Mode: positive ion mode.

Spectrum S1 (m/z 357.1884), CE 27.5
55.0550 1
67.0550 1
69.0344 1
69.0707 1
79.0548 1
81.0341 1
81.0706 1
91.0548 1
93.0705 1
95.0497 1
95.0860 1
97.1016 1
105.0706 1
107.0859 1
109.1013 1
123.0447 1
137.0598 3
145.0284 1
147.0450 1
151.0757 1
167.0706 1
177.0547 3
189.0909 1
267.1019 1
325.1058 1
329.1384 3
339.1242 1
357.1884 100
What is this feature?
Low-mass fragments fit 123.0447 C7H7O2+, 109.1013 C8H13+, 107.0859 C8H11+, 105.0706 C8H9+, 97.1016 C7H13+, 95.0860 C7H11+, 95.0497 C6H7O+, 93.0705 C7H9+, 91.0548 C7H7+, 81.0706 C6H9+, 81.0341 C5H5O+, 79.0548 C6H7+, 69.0707 C5H9+, 67.0550 C5H7+, 55.0550 C4H7+. Commonly read as 91.0548 (benzyl or tropylium), though other structures fit.

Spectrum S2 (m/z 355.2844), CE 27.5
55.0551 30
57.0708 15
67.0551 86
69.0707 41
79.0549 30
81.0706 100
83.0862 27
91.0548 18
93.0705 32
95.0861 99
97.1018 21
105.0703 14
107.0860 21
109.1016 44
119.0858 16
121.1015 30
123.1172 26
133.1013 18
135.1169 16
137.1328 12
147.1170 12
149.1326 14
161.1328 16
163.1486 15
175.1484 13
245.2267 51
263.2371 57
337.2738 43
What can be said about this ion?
Ion C21H39O4+, likely [M+H]+ of C21H38O4; structure open.
Assigned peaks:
m/z 55.0551 C4H7+
m/z 57.0708 C4H9+
m/z 67.0551 C5H7+
m/z 69.0707 C5H9+
m/z 79.0549 C6H7+
m/z 81.0706 C6H9+
m/z 83.0862 C6H11+
m/z 91.0548 C7H7+
m/z 93.0705 C7H9+
m/z 95.0861 C7H11+
m/z 97.1018 C7H13+
m/z 105.0703 C8H9+
m/z 107.0860 C8H11+
m/z 109.1016 C8H13+
m/z 119.0858 C9H11+
m/z 121.1015 C9H13+
m/z 123.1172 C9H15+
m/z 133.1013 C10H13+
m/z 135.1169 C10H15+
m/z 137.1328 C10H17+
m/z 147.1170 C11H15+
m/z 149.1326 C11H17+
m/z 161.1328 C12H17+
m/z 163.1486 C12H19+
m/z 175.1484 C13H19+
m/z 245.2267 C18H29+
m/z 263.2371 C18H31O+ loss of C3H8O3
m/z 337.2738 C21H37O3+ loss of H2O

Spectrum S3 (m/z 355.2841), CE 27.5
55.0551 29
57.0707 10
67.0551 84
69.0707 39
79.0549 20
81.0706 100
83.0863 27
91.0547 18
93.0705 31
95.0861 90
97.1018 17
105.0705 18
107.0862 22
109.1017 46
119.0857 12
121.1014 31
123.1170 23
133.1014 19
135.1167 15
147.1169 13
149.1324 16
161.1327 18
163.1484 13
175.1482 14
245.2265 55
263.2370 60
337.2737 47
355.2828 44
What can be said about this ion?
Ion C21H39O4+, likely [M+H]+ of C21H38O4; structure open.
Assigned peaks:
m/z 55.0551 C4H7+
m/z 57.0707 C4H9+
m/z 67.0551 C5H7+
m/z 69.0707 C5H9+
m/z 79.0549 C6H7+
m/z 81.0706 C6H9+
m/z 83.0863 C6H11+
m/z 91.0547 C7H7+
m/z 93.0705 C7H9+
m/z 95.0861 C7H11+
m/z 97.1018 C7H13+
m/z 105.0705 C8H9+
m/z 107.0862 C8H11+
m/z 109.1017 C8H13+
m/z 119.0857 C9H11+
m/z 121.1014 C9H13+
m/z 123.1170 C9H15+
m/z 133.1014 C10H13+
m/z 135.1167 C10H15+
m/z 147.1169 C11H15+
m/z 149.1324 C11H17+
m/z 161.1327 C12H17+
m/z 163.1484 C12H19+
m/z 175.1482 C13H19+
m/z 245.2265 C18H29+
m/z 263.2370 C18H31O+ loss of C3H8O3
m/z 337.2737 C21H37O3+ loss of H2O
m/z 355.2828 C21H39O4+ (precursor)

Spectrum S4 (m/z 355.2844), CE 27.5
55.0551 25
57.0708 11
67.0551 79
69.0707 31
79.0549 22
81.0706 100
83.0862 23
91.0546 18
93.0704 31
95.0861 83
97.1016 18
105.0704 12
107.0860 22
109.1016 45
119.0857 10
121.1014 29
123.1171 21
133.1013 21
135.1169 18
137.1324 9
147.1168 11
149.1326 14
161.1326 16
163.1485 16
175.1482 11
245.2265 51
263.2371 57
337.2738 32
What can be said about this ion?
Ion C21H39O4+, likely [M+H]+ of C21H38O4; structure open.
Assigned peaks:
m/z 55.0551 C4H7+
m/z 57.0708 C4H9+
m/z 67.0551 C5H7+
m/z 69.0707 C5H9+
m/z 79.0549 C6H7+
m/z 81.0706 C6H9+
m/z 83.0862 C6H11+
m/z 91.0546 C7H7+
m/z 93.0704 C7H9+
m/z 95.0861 C7H11+
m/z 97.1016 C7H13+
m/z 105.0704 C8H9+
m/z 107.0860 C8H11+
m/z 109.1016 C8H13+
m/z 119.0857 C9H11+
m/z 121.1014 C9H13+
m/z 123.1171 C9H15+
m/z 133.1013 C10H13+
m/z 135.1169 C10H15+
m/z 137.1324 C10H17+
m/z 147.1168 C11H15+
m/z 149.1326 C11H17+
m/z 161.1326 C12H17+
m/z 163.1485 C12H19+
m/z 175.1482 C13H19+
m/z 245.2265 C18H29+
m/z 263.2371 C18H31O+ loss of C3H8O3
m/z 337.2738 C21H37O3+ loss of H2O

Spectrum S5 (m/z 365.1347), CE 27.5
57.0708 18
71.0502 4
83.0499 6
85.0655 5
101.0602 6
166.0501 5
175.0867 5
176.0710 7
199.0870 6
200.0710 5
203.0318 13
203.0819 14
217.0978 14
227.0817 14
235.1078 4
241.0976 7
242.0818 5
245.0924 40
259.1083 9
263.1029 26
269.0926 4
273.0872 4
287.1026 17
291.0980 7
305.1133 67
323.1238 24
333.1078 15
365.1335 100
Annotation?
Ion C17H21N2O7+, likely [M+H]+ of C17H20N2O7; structure open.
Assigned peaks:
m/z 57.0708 C4H9+
m/z 71.0502 C4H7O+
m/z 83.0499 C5H7O+
m/z 85.0655 C5H9O+
m/z 101.0602 C5H9O2+
m/z 166.0501 C8H8NO3+
m/z 175.0867 C10H11N2O+
m/z 176.0710 C10H10NO2+
m/z 199.0870 C12H11N2O+
m/z 200.0710 C12H10NO2+
m/z 203.0819 C11H11N2O2+
m/z 217.0978 C12H13N2O2+
m/z 227.0817 C13H11N2O2+
m/z 235.1078 C12H15N2O3+
m/z 241.0976 C14H13N2O2+
m/z 242.0818 C14H12NO3+
m/z 245.0924 C13H13N2O3+
m/z 259.1083 C14H15N2O3+
m/z 263.1029 C13H15N2O4+
m/z 269.0926 C15H13N2O3+ loss of C2H8O4
m/z 273.0872 C14H13N2O4+ loss of C3H8O3
m/z 287.1026 C15H15N2O4+ loss of C2H6O3
m/z 291.0980 C14H15N2O5+ loss of C3H6O2
m/z 305.1133 C15H17N2O5+ loss of C2H4O2
m/z 323.1238 C15H19N2O6+ loss of C2H2O
m/z 333.1078 C16H17N2O6+ loss of CH4O
m/z 365.1335 C17H21N2O7+ (precursor)

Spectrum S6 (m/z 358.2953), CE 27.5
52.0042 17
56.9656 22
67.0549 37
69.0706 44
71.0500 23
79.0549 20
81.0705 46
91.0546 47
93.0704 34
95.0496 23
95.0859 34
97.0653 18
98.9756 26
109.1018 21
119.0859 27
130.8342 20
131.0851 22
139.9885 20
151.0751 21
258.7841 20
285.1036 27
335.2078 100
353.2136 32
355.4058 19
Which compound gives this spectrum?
Ion formula probably C20H40NO4+.
Assigned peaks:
m/z 67.0549 C5H7+
m/z 69.0706 C5H9+
m/z 71.0500 C4H7O+
m/z 79.0549 C6H7+
m/z 81.0705 C6H9+
m/z 91.0546 C7H7+
m/z 93.0704 C7H9+
m/z 95.0496 C6H7O+
m/z 95.0859 C7H11+
m/z 97.0653 C6H9O+
m/z 109.1018 C8H13+
m/z 119.0859 C9H11+
m/z 131.0851 C10H11+
m/z 151.0751 C9H11O2+

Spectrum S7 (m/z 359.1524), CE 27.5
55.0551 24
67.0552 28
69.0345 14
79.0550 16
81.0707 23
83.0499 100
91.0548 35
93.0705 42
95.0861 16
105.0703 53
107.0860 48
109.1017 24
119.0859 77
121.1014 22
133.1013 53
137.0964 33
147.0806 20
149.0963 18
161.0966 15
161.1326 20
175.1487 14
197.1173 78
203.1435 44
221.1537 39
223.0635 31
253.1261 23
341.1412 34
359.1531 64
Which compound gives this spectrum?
Ion formula probably C17H27O6S+.
Assigned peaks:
m/z 55.0551 C4H7+
m/z 67.0552 C5H7+
m/z 69.0345 C4H5O+
m/z 79.0550 C6H7+
m/z 81.0707 C6H9+
m/z 83.0499 C5H7O+
m/z 91.0548 C7H7+
m/z 93.0705 C7H9+
m/z 95.0861 C7H11+
m/z 105.0703 C8H9+
m/z 107.0860 C8H11+
m/z 109.1017 C8H13+
m/z 119.0859 C9H11+
m/z 121.1014 C9H13+
m/z 133.1013 C10H13+
m/z 137.0964 C9H13O+
m/z 147.0806 C10H11O+
m/z 149.0963 C10H13O+
m/z 161.0966 C11H13O+
m/z 161.1326 C12H17+
m/z 175.1487 C13H19+
m/z 197.1173 C11H17O3+
m/z 203.1435 C14H19O+
m/z 221.1537 C14H21O2+
m/z 223.0635 C8H15O5S+
m/z 253.1261 C14H21O2S+
m/z 341.1412 C17H25O5S+ loss of H2O
m/z 359.1531 C17H27O6S+ (precursor)

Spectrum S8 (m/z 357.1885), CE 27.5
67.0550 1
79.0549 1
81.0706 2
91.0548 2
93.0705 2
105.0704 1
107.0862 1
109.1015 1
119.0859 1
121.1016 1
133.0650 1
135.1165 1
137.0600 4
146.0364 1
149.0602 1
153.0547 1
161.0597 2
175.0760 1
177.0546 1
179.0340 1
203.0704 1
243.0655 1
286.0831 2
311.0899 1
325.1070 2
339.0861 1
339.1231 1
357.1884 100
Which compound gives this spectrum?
Low-mass fragments fit 135.1165 C10H15+, 121.1016 C9H13+, 119.0859 C9H11+, 109.1015 C8H13+, 107.0862 C8H11+, 105.0704 C8H9+, 93.0705 C7H9+, 91.0548 C7H7+, 81.0706 C6H9+, 79.0549 C6H7+, 67.0550 C5H7+. Commonly read as 91.0548 (benzyl or tropylium), though other structures fit.

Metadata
Organism listed for the study: Salix chienii
Mass spectrometer: Q Exactive
Data set: Reference metabolome of Salix chienii, several tissues, redundant spectra removed
